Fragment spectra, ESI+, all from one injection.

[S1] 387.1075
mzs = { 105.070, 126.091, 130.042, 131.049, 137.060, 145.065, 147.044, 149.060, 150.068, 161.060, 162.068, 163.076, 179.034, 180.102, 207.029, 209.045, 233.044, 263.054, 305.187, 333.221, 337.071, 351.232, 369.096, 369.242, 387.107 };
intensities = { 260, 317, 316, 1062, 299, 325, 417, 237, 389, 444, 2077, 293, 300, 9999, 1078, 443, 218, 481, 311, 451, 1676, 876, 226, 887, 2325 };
Composition C20H19O8+; not identified further. Some main peaks are unassigned, so the spectrum may be mixed. RT = 257 s

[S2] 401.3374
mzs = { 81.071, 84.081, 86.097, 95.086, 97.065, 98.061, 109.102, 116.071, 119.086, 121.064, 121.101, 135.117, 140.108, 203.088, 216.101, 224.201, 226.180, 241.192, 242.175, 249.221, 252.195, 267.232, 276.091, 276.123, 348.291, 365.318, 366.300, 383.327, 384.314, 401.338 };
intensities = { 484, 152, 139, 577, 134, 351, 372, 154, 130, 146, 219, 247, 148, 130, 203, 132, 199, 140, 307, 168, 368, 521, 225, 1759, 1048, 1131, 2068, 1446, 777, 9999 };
ann = ["C6H9+", "C5H10N+", "C5H12N+", "C7H11+", "C6H9O+", "C5H8NO+", "C8H13+", "C5H10NO2+", "C9H11+", "", "", "", "C8H14NO+", "", "", "C14H26NO+ (C8H19NO3 lost)", "C13H24NO2+ (C9H21NO2 lost)", "C13H25N2O2+ (C9H20O2 lost)", "", "", "", "C17H31O2+ (C5H14N2O2 lost)", "", "", "C22H38NO2+ (2 H2O + NH3 lost)", "C22H41N2O2+ (2 H2O lost)", "C22H40NO3+ (H2O + NH3 lost)", "C22H43N2O3+ (H2O lost)", "", "C22H45N2O4+ precursor"]
C22H45N2O4+; most likely C22H44N2O4 as [M+H]+. No structure assigned. (p = 0.82). RT = 258 s

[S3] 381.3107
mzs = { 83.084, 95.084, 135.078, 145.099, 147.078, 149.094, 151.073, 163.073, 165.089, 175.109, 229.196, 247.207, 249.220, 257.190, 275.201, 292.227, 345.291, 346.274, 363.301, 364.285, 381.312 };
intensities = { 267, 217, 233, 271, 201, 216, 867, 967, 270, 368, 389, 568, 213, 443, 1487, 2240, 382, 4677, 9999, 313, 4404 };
ann = ["", "", "", "", "", "", "", "", "", "", "", "C17H27O+ (C5H14N2O2 lost)", "", "", "", "C18H30NO2+ (C4H11NO lost)", "", "C22H36NO2+ (H2O + NH3 lost)", "C22H39N2O2+ (H2O lost)", "", "C22H41N2O3+ precursor"]
Composition C22H41N2O3+; not identified further. This scan alone may not settle the call. (p = 0.93). RT = 285 s

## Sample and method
Organism: Mus musculus
MS platform: Q Exactive
Preparation in this study: Fecal pellets extracted with methanol-water (4:1), sulfadimethoxine internal standard; reverse-phase C18 microflow LC-MS, Q Exactive, ESI positive.
Study design: Mice were fed normal, iron-deficient or iron-supplemented (0.6% Fe) diets for about two months, then all were returned to normal diet. Fecal pellets were collected over time to see how iron availability changes the fecal metabolome.
Health: healthy
Extract: methanol-water (4:1)
Time: day 12
Treatment: iron-deficient diet
Material: feces
Method: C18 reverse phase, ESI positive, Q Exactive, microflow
Diet phase: returned to normal diet
Data set: 09182020 Mouse diet study microflow
MassIVE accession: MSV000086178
